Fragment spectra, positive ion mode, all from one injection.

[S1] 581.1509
153.059:3 167.071:22[C9H11O3+] 171.069:3 181.051:100[C9H9O4+] 182.054:12 209.083:13[C11H13O4+] 213.119:3 337.072:2 379.079:5 423.105:2 434.123:3 561.162:3 578.262:2 579.171:6 579.260:2
Annotation: Tentative composition C26H29O15+. This scan alone may not settle the call. Confidence 0.79. Observed at 172 s.

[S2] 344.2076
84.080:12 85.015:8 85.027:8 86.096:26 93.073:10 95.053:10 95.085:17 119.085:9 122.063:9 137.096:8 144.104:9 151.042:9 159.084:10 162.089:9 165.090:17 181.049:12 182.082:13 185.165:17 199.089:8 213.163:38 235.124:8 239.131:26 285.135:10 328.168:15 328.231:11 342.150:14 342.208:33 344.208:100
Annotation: Tentative composition C17H30NO6+. The call may need more than this one scan. Observed at 172 s.

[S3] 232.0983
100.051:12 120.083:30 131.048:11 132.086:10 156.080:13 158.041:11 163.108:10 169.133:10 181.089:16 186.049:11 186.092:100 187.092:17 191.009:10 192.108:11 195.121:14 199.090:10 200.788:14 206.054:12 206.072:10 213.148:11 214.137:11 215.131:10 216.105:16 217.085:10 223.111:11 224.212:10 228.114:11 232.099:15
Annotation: Composition C13H14NO3+; not identified further. This scan alone may not settle the call. Some main peaks are unassigned, so the spectrum may be mixed. Observed at 172 s.

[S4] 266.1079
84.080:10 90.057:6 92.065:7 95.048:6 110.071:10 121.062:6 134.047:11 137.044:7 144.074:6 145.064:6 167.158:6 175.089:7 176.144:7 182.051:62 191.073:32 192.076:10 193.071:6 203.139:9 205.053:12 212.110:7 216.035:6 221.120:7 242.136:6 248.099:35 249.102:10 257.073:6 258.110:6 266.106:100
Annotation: Tentative composition C11H16N5OS+. The call may need more than this one scan. Observed at 173 s.

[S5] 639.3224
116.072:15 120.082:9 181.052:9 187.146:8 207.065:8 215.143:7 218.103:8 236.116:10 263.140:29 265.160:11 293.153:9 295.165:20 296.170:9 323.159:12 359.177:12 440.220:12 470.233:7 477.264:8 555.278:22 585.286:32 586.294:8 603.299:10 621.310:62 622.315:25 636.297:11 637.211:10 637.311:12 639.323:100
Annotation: Small ions: 120.082 C8H10N+, 116.072 C5H10NO2+. Observed at 176 s.

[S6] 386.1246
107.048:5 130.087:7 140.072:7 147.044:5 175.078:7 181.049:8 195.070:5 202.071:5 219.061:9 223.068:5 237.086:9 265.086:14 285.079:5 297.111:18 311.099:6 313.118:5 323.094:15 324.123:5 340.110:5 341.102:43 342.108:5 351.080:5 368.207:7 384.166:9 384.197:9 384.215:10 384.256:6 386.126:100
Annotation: Precursor loses CH3NO to 341.102. Small ions: 140.072 C7H10NO2+, 130.087 C6H12NO2+. Observed at 177 s.

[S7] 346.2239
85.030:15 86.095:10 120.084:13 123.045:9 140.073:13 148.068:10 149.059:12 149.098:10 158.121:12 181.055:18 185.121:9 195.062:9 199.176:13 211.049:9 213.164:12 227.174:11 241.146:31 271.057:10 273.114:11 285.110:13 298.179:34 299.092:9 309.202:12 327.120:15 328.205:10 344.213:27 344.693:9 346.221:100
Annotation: Tentative composition C17H32NO6+. The call may need more than this one scan. Observed at 177 s.

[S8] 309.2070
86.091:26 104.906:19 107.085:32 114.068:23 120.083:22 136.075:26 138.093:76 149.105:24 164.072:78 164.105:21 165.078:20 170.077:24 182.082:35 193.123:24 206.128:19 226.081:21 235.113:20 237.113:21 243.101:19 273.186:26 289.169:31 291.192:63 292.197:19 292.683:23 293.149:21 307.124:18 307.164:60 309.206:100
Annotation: Tentative composition C18H29O4+. Some main peaks are unassigned, so the spectrum may be mixed. Observed at 181 s.

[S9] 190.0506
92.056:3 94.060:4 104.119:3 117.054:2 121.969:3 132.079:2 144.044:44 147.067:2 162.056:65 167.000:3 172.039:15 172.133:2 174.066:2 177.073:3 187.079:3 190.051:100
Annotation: Composition C10H8NO3+; not identified further. This scan alone may not settle the call. Observed at 184 s.

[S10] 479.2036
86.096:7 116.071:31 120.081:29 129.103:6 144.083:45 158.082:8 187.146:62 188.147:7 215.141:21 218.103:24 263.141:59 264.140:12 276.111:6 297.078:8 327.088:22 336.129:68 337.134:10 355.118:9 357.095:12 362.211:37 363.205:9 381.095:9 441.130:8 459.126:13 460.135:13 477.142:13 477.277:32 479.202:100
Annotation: Small ions: 158.082 C7H12NO3+, 129.103 C6H13N2O+, 120.081 C8H10N+, 116.071 C5H10NO2+, 86.096 C5H12N+. Commonly read as 120.081 (phenylalanine immonium), though other structures fit. Observed at 184 s.

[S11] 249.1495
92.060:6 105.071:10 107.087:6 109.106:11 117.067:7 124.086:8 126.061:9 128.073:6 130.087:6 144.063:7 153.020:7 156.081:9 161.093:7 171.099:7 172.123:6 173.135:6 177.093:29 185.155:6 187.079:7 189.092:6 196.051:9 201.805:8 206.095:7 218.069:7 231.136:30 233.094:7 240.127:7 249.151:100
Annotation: Tentative composition C15H21O3+. Observed at 184 s.

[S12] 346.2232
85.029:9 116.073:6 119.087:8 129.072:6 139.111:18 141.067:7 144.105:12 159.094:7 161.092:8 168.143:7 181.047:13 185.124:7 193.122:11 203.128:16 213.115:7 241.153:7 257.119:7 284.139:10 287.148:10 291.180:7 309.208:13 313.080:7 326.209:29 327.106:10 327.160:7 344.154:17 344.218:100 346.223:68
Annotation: Small ions: 85.029 C4H5O2+. Observed at 184 s.

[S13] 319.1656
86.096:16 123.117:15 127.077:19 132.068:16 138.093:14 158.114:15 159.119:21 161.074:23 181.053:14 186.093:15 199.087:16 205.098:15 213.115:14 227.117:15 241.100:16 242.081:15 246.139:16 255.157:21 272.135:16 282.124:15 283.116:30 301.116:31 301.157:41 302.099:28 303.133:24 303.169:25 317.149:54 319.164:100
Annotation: Ion C17H23N2O4+, likely [M+H]+ of C17H22N2O4; structure open. Observed at 184 s.

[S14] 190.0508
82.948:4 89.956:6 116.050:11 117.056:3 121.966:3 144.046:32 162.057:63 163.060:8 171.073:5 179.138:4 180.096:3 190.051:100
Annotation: Tentative composition C10H8NO3+. This scan alone may not settle the call. Observed at 185 s.

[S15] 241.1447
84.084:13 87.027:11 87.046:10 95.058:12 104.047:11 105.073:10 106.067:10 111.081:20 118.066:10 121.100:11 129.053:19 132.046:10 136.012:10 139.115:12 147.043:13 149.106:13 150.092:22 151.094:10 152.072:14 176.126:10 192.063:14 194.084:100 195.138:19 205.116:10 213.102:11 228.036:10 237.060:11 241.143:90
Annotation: Tentative composition C13H21O4+. This scan alone may not settle the call. Some main peaks are unassigned, so the spectrum may be mixed. Observed at 185 s.

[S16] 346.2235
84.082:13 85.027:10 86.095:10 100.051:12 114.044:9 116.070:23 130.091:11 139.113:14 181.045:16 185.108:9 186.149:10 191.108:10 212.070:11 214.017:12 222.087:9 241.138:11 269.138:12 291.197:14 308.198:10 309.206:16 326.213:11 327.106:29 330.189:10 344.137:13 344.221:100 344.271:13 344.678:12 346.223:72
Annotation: Small ions: 116.070 C5H10NO2+, 84.082 C5H10N+. Observed at 185 s.

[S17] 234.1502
109.070:3 127.061:5 128.099:4 130.062:4 133.067:5 133.099:8 136.054:4 144.035:3 145.089:11[C10H11N+•] 150.080:4 172.082:16 173.086:38 176.121:6 177.141:5 179.105:9 185.071:5 186.092:9[C12H12NO+ loss of C2H8O] 187.102:5 191.049:4 201.116:100[C13H15NO+•] 202.119:8 213.061:4 215.125:14 216.140:94[C14H18NO+ loss of H2O] 217.090:4 217.140:9 219.111:4 234.149:29[C14H20NO2+ precursor]
Annotation: Composition C14H20NO2+; not identified further. This scan alone may not settle the call. Confidence 0.98. Observed at 186 s.

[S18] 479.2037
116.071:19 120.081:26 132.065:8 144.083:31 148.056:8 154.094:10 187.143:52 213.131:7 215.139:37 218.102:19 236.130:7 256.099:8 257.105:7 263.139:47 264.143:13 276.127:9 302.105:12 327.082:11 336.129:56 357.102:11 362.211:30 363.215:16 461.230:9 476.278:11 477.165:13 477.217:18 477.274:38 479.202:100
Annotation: Small ions: 120.081 C8H10N+, 116.071 C5H10NO2+. Commonly read as 120.081 (phenylalanine immonium), though other structures fit. Observed at 186 s.

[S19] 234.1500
83.059:4 96.088:4 105.068:4 107.074:4 120.082:4 133.105:9 135.084:5 144.082:4[C10H10N+ loss of C4H10O2] 151.113:7[C10H15O+ loss of C4H5NO] 161.081:9 162.054:13 169.123:5[C10H17O2+ loss of C4H3N] 172.074:14 173.084:21[C11H11NO+•] 175.126:4 179.106:10[C11H15O2+ loss of C3H5N] 186.096:4 187.147:4 188.106:4 197.123:11 201.115:86[C13H15NO+•] 202.115:7 215.127:11 216.139:100[C14H18NO+ loss of H2O] 217.138:5 218.120:4 220.169:4 234.148:54[C14H20NO2+ precursor]
Annotation: Composition C14H20NO2+; not identified further. Likely class: Indoles and derivatives. This scan alone may not settle the call. Confidence 0.97. Observed at 188 s.

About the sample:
Organism: Mus musculus
Instrument: maXis
Preparation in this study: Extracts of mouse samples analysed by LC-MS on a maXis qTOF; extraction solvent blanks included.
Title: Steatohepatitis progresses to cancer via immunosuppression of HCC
